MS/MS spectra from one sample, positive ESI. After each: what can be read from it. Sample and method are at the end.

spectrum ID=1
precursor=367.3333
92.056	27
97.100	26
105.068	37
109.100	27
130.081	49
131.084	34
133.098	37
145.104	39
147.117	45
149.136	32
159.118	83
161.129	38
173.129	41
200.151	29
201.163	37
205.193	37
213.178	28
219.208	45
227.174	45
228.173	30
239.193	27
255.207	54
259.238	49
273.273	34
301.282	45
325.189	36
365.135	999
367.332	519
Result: Tentative composition C27H43+. A better scan would help confirm this. It comes off at 8.0 min.

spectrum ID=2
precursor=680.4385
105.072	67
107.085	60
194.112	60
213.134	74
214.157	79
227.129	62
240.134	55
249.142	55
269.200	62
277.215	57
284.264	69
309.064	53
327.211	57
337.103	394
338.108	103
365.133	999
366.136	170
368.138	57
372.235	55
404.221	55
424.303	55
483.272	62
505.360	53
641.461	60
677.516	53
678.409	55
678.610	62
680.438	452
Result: Tentative composition C37H62NO10+. A better scan would help confirm this. It comes off at 8.1 min.

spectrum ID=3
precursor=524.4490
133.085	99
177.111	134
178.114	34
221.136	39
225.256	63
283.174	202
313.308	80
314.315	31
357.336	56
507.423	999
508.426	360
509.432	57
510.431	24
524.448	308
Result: Ion C28H62NO7+, likely [M+NH4]+ of C28H58O7; structure open. A better scan would help confirm this. It comes off at 8.0 min.
Possible structures for C28H58O7 [M+NH4]+ (probability): CCCCCCCCCCCCCCCCOCCOCCOCCOCCOCCOCCO: 0.47; something else: 0.53
Fragment ions: 225.256 C16H33+; 283.174 C12H27O7+; 507.423 C28H59O7+ (NH3 lost); 524.448 C28H62NO7+ (precursor)

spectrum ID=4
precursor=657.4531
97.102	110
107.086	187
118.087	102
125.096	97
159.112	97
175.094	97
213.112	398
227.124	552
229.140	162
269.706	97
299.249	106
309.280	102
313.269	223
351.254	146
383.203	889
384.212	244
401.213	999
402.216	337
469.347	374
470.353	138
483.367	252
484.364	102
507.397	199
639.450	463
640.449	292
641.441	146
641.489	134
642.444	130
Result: Tentative composition C36H65O10+. It comes off at 8.1 min.
Fragment ions: 97.102 C7H13+; 107.086 C8H11+; 125.096 C8H13O+; 175.094 C8H15O4+; 213.112 C11H17O4+; 227.124 C12H19O4+; 229.140 C12H21O4+; 309.280 C20H37O2+; 313.269 C19H37O3+; 351.254 C21H35O4+; 383.203 C20H31O7+; 401.213 C20H33O8+; 469.347 C27H49O6+; 483.367 C28H51O6+; 507.397 C31H55O5+; 639.450 C36H63O9+ (H2O lost)

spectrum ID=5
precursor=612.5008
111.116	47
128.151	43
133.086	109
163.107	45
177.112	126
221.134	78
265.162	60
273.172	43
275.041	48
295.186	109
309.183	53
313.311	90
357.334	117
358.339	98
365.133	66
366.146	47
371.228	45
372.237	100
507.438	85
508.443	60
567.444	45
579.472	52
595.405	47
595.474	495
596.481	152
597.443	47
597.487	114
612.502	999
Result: Tentative composition C32H70NO9+. This ion alone may not settle the call. It comes off at 7.9 min.
Fragment ions: 111.116 C8H15+; 221.134 C17H17+; 265.162 C12H25O6+; 295.186 C17H27O4+; 313.311 C20H41O2+; 371.228 C16H35O9+; 567.444 C30H63O9+ (C2H7N lost); 595.474 C32H67O9+ (NH3 lost); 612.502 C32H70NO9+ (precursor)

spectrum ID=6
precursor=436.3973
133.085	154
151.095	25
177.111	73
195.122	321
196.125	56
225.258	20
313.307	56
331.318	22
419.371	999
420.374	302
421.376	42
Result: [M+NH4]+ of C24H50O5; a weak lead is 2-[2-[2-(2-hexadecoxyethoxy)ethoxy]ethoxy]ethanol, CCCCCCCCCCCCCCCCOCCOCCOCCOCCO or something close to it. Likely class: Organooxygen compounds. It comes off at 8.1 min.
Possible structures for C24H50O5 [M+NH4]+ (probability): 2-[2-[2-(2-hexadecoxyethoxy)ethoxy]ethoxy]ethanol, CCCCCCCCCCCCCCCCOCCOCCOCCOCCO: 0.54; something else: 0.46
Fragment ions: 195.122 C8H19O5+; 419.371 C24H51O5+ (NH3 lost)

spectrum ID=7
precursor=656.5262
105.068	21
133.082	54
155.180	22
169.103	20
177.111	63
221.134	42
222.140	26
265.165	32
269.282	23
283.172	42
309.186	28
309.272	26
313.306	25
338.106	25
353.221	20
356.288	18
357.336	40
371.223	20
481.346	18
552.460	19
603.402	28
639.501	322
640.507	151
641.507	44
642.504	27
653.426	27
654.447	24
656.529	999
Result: Tentative composition C34H74NO10+. This ion alone may not settle the call. It comes off at 7.9 min.
Fragment ions: 105.068 C8H9+; 155.180 C11H23+; 265.165 C12H25O6+; 269.282 C18H37O+; 283.172 C12H27O7+; 313.306 C20H41O2+; 357.336 C22H45O3+; 371.223 C16H35O9+; 552.460 C33H62NO5+; 639.501 C34H71O10+ (NH3 lost); 656.529 C34H74NO10+ (precursor)

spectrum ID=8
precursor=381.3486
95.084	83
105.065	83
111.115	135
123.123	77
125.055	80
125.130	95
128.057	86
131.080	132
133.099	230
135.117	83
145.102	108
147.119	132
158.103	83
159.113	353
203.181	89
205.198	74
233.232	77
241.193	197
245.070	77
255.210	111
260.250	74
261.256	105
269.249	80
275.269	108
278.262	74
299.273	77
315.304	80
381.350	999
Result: Tentative composition C28H45+. A better scan would help confirm this. It comes off at 8.2 min.

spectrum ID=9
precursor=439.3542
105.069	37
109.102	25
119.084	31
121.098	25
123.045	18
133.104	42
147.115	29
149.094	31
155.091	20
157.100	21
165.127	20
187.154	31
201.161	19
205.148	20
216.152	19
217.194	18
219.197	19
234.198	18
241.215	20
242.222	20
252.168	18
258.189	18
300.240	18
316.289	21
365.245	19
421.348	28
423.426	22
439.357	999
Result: Tentative composition C30H47O2+. A better scan would help confirm this. It comes off at 8.3 min.

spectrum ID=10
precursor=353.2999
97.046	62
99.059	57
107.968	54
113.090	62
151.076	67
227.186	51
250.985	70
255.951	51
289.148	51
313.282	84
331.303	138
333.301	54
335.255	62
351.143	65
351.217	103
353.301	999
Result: Tentative composition C20H42NaO3+. This ion alone may not settle the call. It comes off at 8.1 min.

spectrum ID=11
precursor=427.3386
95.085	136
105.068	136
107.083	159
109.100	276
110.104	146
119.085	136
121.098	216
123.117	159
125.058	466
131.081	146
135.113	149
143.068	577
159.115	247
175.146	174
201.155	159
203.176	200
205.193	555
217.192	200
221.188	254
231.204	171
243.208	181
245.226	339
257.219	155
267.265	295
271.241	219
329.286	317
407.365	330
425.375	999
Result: Tentative composition C25H47O5+. This ion alone may not settle the call. It comes off at 8.3 min.
Fragment ions: 95.085 C7H11+; 105.068 C8H9+; 107.083 C8H11+; 109.100 C8H13+; 119.085 C9H11+; 123.117 C9H15+; 125.058 C7H9O2+; 143.068 C7H11O3+; 159.115 C12H15+; 175.146 C13H19+; 203.176 C15H23+; 205.193 C15H25+; 217.192 C16H25+; 221.188 C15H25O+; 267.265 C18H35O+

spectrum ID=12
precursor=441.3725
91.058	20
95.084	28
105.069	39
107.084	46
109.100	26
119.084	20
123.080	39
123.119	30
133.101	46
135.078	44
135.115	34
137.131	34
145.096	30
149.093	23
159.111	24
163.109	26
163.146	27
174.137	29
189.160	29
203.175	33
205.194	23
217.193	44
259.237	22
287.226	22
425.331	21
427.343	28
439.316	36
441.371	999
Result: The ion is C30H49O2+. It comes off at 8.1 min.

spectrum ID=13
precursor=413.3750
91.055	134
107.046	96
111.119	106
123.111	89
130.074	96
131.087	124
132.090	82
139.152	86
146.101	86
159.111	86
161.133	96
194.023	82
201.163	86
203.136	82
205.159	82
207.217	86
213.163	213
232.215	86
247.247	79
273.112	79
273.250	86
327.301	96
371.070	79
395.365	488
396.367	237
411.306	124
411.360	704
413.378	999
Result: The ion is C29H49O+. A better scan would help confirm this. It comes off at 7.9 min.

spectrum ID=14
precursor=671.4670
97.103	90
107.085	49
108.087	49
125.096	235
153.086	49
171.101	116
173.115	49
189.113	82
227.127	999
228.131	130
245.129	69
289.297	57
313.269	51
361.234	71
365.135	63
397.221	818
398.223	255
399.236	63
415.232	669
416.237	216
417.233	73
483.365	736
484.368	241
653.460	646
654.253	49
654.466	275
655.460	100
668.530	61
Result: Tentative composition C37H67O10+. It comes off at 8.2 min.
Fragment ions: 107.085 C8H11+; 125.096 C8H13O+; 171.101 C9H15O3+; 173.115 C9H17O3+; 189.113 C9H17O4+; 227.127 C12H19O4+; 245.129 C19H17+; 313.269 C19H37O3+; 361.234 C22H33O4+; 397.221 C21H33O7+; 399.236 C21H35O7+; 415.232 C21H35O8+; 483.365 C28H51O6+; 653.460 C37H65O9+ (H2O lost)

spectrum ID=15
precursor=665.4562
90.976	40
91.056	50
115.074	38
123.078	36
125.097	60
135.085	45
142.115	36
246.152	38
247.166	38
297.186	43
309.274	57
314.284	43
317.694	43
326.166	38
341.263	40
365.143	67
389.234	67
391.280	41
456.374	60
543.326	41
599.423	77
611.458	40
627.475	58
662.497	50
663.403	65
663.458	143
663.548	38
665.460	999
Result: Tentative composition C36H66NaO9+. This ion alone may not settle the call. It comes off at 8.3 min.

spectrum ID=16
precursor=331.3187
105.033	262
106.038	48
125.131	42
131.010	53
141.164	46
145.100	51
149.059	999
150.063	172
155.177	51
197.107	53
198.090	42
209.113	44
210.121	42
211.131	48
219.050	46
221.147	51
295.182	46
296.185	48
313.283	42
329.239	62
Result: Tentative composition C20H43O3+. A better scan would help confirm this. It comes off at 8.1 min.

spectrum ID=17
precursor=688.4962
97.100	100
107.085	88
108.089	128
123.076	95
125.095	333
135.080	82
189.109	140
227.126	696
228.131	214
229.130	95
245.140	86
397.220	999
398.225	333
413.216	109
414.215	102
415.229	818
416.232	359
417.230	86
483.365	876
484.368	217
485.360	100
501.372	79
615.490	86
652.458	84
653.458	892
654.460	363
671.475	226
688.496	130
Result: The ion is C37H70NO10+. Likely class: Glycerolipids. A better scan would help confirm this. It comes off at 8.2 min.
Fragment ions: 97.100 C7H13+; 107.085 C8H11+; 125.095 C8H13O+; 135.080 C9H11O+; 227.126 C12H19O4+; 415.229 C21H35O8+; 483.365 C28H51O6+; 501.372 C28H53O7+; 653.458 C37H65O9+ (H2O + NH3 lost); 671.475 C37H67O10+ (NH3 lost); 688.496 C37H70NO10+ (precursor)

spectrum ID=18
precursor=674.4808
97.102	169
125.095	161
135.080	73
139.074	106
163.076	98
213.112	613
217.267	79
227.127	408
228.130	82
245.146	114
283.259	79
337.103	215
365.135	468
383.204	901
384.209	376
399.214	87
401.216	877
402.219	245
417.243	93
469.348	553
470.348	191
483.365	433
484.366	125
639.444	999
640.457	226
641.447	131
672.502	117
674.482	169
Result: Tentative composition C36H68NO10+. It comes off at 8.1 min.
Fragment ions: 97.102 C7H13+; 125.095 C8H13O+; 135.080 C9H11O+; 139.074 C8H11O2+; 163.076 C10H11O2+; 213.112 C11H17O4+; 227.127 C12H19O4+; 283.259 C18H35O2+; 401.216 C20H33O8+; 417.243 C21H37O8+; 469.348 C27H49O6+; 470.348 C26H48NO6+; 483.365 C28H51O6+; 639.444 C36H63O9+ (H2O + NH3 lost); 674.482 C36H68NO10+ (precursor)

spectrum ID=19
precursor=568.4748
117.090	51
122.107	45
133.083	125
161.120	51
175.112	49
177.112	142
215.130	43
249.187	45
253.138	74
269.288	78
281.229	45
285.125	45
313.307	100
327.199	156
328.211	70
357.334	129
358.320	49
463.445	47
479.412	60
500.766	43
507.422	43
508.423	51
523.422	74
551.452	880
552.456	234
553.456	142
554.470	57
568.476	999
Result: [M+NH4]+ of C30H62O8; a weak lead is CCCCCCCCCCCCCCCCOCCOCCOCCOCCOCCOCCOCCO or something close to it. It comes off at 8.0 min.
Possible structures for C30H62O8 [M+NH4]+ (probability): CCCCCCCCCCCCCCCCOCCOCCOCCOCCOCCOCCOCCO: 0.58; something else: 0.42
Fragment ions: 117.090 C6H13O2+; 175.112 C12H15O+; 249.187 C16H25O2+; 327.199 C14H31O8+; 479.412 C30H55O4+ (H11NO4 lost); 507.422 C28H59O7+ (C2H7NO lost); 508.423 C27H58NO7+ (C3H8O lost); 523.422 C28H59O8+ (C2H7N lost); 551.452 C30H63O8+ (NH3 lost); 568.476 C30H66NO8+ (precursor)

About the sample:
Organism or sample type: Homo sapiens
Acquired on: maXis
Material: skin swab
Project: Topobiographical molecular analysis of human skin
